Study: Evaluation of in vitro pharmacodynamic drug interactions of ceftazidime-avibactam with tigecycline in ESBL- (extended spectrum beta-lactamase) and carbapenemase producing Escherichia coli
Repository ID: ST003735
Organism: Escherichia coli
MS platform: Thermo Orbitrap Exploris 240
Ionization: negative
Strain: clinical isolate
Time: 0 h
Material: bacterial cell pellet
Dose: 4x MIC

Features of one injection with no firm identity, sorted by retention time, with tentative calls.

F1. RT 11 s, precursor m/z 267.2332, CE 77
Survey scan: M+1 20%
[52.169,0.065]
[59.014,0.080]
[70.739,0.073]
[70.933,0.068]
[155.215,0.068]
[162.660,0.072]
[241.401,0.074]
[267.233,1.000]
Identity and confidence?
Ion formula probably C17H31O2-. A better scan would help confirm this.

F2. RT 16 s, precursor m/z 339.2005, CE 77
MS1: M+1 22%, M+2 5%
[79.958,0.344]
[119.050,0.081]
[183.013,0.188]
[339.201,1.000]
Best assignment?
Reads as calcium adduct ion (CaC13H35N2O3S-). (p = 0.50)

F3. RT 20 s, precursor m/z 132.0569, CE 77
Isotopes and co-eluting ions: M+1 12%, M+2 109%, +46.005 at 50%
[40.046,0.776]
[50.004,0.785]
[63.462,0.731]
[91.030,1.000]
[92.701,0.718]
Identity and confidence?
Ion C7H6N3-, likely [M-H]- of C7H7N3; structure open. Some main peaks are unassigned, so the spectrum may be mixed.

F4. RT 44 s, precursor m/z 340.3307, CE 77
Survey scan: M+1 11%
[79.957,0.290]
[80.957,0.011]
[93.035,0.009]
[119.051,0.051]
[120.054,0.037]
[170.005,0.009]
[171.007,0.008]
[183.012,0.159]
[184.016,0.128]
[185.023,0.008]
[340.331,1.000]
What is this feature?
Ion formula probably C22H43O2-. The selected precursor is its M+1 isotope peak.

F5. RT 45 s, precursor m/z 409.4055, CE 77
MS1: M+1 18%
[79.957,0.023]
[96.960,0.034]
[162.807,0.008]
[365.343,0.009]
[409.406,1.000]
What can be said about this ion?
Ion formula probably C27H53O2-.

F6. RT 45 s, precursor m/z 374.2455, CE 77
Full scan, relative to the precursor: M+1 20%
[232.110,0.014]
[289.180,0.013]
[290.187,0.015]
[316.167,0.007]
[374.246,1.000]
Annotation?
[M-H]- of C21H33N3O3; best candidate, uncertain: CC(C)(C)C(=O)Nc1cc(NC(=O)C(C)(C)C)cc(NC(=O)C(C)(C)C)c1. Class: Benzene and substituted derivatives. (p = 0.55).
Peak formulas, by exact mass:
  374.246 C21H32N3O3- precursor
  316.167 C17H22N3O3-
  290.187 C16H24N3O2-
  289.180 C16H23N3O2-•
  232.110 C12H14N3O2-
Possible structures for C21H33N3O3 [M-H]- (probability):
  CC(C)(C)C(=O)Nc1cc(NC(=O)C(C)(C)C)cc(NC(=O)C(C)(C)C)c1, p=0.55
  none of these, p=0.45

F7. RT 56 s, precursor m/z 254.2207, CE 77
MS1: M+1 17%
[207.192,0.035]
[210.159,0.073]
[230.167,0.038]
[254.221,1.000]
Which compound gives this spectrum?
Composition C16H29O2-; not identified further. The selected precursor is its M+1 isotope peak.

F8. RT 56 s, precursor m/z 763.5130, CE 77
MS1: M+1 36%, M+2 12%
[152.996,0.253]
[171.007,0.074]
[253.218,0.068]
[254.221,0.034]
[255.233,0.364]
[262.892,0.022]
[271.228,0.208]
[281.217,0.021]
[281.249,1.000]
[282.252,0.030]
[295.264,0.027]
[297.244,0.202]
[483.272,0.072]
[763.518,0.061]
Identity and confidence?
Ion formula probably C40H76O11P-.
Peak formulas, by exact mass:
  763.518 C40H76O11P- precursor
  483.272 C22H44O9P-
  297.244 C18H33O3-
  281.249 C18H33O2-
  271.228 C16H31O3-
  255.233 C16H31O2-
  253.218 C16H29O2-
  171.007 C3H8O6P-
  152.996 C3H6O5P-

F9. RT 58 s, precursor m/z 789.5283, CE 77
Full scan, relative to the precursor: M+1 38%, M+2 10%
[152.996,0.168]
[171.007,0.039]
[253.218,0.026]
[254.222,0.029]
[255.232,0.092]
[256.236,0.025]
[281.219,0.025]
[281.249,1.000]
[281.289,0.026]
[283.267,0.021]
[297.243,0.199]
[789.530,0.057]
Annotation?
Ion C42H78O11P-, likely [M-H]- of C42H79O11P; structure open. Class: Glycerophospholipids. (p = 0.90).
Peak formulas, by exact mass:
  789.530 C42H78O11P- precursor
  297.243 C18H33O3-
  281.249 C18H33O2-
  152.996 C3H6O5P-

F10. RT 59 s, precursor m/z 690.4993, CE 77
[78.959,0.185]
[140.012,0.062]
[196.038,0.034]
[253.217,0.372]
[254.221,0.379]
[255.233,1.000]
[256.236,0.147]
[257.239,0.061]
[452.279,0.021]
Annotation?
Likely the lipid PE 32:1 (C37H72NO8P, [M-H]-). The selected precursor is its M+2 isotope peak. (p = 0.71)

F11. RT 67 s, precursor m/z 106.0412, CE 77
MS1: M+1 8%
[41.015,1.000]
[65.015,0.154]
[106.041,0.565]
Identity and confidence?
Ion C5H4N3-, likely [M-H]- of C5H5N3; structure open. (p = 0.90).
Peak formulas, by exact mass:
  106.041 C5H4N3- precursor
  65.015 C3HN2-
Possible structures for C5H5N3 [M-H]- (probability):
  5-ethynyl-1H-imidazol-2-amine, C#Cc1cnc(N)[nH]1, p=0.11
  CC(CC#N)=NC#N (in silico), p=0.04
  none of these, p=0.85

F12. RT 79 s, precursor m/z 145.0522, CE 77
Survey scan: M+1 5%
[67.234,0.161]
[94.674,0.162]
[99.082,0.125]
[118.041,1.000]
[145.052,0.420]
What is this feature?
Ion C7H5N4-, likely [M-H]- of C7H6N4; structure open. (p = 0.93).
Peak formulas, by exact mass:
  145.052 C7H5N4- precursor
  118.041 C6H4N3-

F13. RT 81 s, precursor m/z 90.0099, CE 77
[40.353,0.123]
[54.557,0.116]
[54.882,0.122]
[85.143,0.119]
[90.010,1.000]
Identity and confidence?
Ion formula probably C4N3-. A better scan would help confirm this.

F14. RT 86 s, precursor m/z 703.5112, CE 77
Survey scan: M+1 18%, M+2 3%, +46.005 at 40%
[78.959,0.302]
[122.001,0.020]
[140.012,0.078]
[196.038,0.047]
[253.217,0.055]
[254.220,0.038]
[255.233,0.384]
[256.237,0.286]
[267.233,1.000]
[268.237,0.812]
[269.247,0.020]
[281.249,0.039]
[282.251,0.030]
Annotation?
[M-H]- of PE 33:1, C38H74NO8P. The selected precursor is its M+1 isotope peak. (p = 0.90)

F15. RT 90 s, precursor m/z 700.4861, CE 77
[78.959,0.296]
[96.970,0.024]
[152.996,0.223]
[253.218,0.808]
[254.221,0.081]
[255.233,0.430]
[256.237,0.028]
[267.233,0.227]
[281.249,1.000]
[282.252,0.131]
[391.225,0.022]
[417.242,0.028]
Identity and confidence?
Likely multiply charged ion. Another ion of the same compound would help confirm this. (p = 0.90)

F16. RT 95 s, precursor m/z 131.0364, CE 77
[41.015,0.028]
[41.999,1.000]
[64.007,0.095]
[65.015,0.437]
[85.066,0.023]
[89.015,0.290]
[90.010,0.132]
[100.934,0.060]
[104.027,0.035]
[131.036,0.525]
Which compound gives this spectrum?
Ion formula probably C6H3N4-. The spectrum may be mixed.

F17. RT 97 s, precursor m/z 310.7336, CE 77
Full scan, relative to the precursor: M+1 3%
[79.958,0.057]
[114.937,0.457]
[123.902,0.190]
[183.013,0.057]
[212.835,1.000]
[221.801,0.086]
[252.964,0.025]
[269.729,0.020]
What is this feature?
Likely inorganic or metal-containing ion. (p = 0.80)

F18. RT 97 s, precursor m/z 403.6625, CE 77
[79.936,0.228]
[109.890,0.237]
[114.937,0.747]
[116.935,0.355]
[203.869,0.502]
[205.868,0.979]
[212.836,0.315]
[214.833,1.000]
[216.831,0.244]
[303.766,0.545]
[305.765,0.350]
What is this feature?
Likely inorganic or metal-containing ion. (p = 0.80)

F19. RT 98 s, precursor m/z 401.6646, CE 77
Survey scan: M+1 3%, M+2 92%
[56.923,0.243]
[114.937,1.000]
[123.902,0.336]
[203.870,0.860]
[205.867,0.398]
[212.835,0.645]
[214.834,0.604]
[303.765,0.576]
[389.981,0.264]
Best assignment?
Likely inorganic or metal-containing ion. (p = 0.80)

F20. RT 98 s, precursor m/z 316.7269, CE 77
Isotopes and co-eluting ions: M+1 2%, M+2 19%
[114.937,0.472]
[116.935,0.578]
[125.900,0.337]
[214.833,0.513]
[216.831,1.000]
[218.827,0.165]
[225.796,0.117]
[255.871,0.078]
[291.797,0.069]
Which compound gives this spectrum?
Likely inorganic or metal-containing ion. (p = 0.80)

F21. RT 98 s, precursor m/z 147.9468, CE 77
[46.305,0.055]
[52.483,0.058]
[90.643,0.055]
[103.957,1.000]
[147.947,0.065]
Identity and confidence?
Likely inorganic or metal-containing ion. A better scan would help confirm this. (p = 0.78)

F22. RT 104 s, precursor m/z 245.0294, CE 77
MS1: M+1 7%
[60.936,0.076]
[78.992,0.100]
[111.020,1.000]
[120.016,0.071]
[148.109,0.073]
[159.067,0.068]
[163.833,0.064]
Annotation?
Formula: undetermined. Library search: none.

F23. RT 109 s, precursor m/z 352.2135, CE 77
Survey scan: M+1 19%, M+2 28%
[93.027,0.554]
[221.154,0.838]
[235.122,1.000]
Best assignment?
Ion formula probably C19H30NO5-. (p = 0.51).
Peak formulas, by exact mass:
  235.122 C13H17NO3-•
  221.154 C14H21O2-

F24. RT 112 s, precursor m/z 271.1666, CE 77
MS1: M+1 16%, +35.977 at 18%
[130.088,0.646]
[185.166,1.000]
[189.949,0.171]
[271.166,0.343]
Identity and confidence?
Ion C13H23N2O4-, likely [M-H]- of C13H24N2O4; structure open. Class: Carboxylic acids and derivatives. (p = 0.83).
Peak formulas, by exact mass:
  271.166 C13H23N2O4- precursor
  185.166 C10H21N2O-
  130.088 C6H12NO2-
Possible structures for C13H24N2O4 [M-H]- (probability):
  CC(=O)NC(C(=O)NC(CC(C)C)C(=O)O)C(C)C, p=0.40
  2-[[(2R)-2-acetamido-3-methylbutanoyl]amino]hexanoic acid, CCCCC(NC(=O)C(NC(C)=O)C(C)C)C(=O)O, p=0.04
  none of these, p=0.56

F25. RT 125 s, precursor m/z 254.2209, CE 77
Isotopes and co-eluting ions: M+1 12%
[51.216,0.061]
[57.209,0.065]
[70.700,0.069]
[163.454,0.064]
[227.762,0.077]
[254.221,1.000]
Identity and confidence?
Ion formula probably C16H29O2-. The selected precursor is its M+1 isotope peak.

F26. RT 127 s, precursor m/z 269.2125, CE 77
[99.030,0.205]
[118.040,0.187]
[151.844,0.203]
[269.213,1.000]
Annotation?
Ion formula probably C16H29O3-. Possibly formed in the source. The spectrum may be mixed.

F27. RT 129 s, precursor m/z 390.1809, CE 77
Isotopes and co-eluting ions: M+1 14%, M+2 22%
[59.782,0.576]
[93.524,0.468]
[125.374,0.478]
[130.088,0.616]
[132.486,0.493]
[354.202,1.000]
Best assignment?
Ion formula probably C17H29ClN3O5-. A better scan would help confirm this. Some main peaks are unassigned, so the spectrum may be mixed.

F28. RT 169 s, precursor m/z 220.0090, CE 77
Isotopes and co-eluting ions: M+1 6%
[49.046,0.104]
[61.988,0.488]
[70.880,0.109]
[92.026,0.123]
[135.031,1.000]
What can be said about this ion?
Formula: undetermined. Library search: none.

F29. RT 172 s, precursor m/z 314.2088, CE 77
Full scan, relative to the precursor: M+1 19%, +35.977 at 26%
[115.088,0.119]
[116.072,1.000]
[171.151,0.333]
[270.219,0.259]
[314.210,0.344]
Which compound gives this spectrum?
Likely CC(C)C(N)C(=O)NC(C(=O)NC(C(=O)O)C(C)C)C(C)C or a close isomer (C15H29N3O4, [M-H]-). Class: Polypeptides. (p = 0.71).
Peak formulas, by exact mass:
  314.210 C15H28N3O4- precursor
  270.219 C14H28N3O2-
  171.151 C9H19N2O-
  116.072 C5H10NO2-
  115.088 C5H11N2O-
Possible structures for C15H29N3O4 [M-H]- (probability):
  CC(C)C(N)C(=O)NC(C(=O)NC(C(=O)O)C(C)C)C(C)C, p=0.71
  none of these, p=0.29
